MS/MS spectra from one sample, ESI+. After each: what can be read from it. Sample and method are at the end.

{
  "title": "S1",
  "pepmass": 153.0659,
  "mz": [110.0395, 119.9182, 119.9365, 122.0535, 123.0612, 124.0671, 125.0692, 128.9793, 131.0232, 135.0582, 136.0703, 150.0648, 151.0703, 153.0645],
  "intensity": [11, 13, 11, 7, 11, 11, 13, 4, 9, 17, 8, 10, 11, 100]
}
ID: Ion formula probably C7H9N2O2+. Eluted at 337 s.

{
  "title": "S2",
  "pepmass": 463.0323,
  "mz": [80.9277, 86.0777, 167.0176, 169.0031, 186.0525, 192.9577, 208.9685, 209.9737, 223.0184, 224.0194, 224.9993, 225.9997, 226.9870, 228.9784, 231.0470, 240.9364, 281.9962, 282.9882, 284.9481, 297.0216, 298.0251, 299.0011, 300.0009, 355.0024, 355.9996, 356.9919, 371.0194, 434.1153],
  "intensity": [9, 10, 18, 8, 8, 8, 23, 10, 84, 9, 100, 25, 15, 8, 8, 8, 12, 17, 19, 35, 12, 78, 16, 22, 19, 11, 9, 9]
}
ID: Ranked ion formulas (unconfirmed): C18H16NaO11S+ 0.11. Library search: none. Eluted at 357 s.

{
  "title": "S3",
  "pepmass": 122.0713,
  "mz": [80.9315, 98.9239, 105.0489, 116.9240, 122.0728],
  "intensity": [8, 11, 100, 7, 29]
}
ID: Ion formula probably C6H8N3+. Much of the strong signal is not assigned to this ion. Eluted at 360 s.

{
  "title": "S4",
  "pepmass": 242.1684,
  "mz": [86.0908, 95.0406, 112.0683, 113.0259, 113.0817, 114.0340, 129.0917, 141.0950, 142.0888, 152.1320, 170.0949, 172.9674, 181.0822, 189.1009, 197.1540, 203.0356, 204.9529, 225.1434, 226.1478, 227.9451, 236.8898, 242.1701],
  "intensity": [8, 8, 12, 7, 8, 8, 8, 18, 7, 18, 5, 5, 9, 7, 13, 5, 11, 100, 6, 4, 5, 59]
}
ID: Ranked ion formulas (unconfirmed): C12H24N3S+ 0.19. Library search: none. Eluted at 440 s.

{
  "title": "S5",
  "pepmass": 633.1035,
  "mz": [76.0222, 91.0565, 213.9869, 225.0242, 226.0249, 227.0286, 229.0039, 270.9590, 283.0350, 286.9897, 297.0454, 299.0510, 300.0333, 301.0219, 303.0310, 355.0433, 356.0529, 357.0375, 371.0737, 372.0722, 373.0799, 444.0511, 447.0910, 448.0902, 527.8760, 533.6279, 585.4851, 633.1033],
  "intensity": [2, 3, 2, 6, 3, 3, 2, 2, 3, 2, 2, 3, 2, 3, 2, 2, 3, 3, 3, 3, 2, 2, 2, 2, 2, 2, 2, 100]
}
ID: Ranked ion formulas (unconfirmed): C27H25N2O14S+ 0.09. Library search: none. Eluted at 442 s.

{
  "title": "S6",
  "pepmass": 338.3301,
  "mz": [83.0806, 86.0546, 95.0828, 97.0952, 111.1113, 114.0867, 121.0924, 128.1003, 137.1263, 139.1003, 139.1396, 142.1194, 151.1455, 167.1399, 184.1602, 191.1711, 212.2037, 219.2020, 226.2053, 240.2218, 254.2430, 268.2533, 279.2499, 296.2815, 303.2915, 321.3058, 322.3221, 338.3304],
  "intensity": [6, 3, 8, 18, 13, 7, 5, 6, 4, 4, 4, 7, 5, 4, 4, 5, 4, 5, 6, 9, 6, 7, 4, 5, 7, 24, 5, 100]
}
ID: Losses from the precursor: H2O + NH3 to 303.2915, C3H6 to 296.2815. Formula: undetermined. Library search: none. Eluted at 467 s.

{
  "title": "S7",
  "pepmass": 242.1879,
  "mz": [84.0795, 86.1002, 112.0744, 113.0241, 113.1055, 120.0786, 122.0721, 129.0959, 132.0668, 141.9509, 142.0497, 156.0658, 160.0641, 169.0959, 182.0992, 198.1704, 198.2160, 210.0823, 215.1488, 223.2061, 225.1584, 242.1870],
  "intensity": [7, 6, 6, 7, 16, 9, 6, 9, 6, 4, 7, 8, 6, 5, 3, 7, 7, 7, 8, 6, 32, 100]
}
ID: Ion formula probably C12H24N3O2+. This scan alone may not settle the call. Eluted at 496 s.

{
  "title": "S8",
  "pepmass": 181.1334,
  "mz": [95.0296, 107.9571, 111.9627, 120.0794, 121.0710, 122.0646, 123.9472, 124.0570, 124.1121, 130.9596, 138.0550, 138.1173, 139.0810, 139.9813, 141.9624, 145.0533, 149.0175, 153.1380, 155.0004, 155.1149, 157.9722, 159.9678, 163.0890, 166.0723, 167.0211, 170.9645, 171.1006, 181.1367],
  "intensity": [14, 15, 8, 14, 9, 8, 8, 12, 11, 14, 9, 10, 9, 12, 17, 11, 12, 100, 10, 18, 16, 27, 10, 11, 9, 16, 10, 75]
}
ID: Losses from the precursor: CO to 153.1380. Low-mass fragments fit 124.1121 C8H14N+. Formula: undetermined. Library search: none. Eluted at 764 s.

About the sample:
Source: Escherichia coli
MS platform: maXis 4G
Study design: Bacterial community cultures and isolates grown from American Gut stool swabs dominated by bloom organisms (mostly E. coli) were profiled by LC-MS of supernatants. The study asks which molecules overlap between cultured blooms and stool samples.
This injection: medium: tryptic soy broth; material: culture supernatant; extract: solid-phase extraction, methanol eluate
Study: AMG Bloom Attack
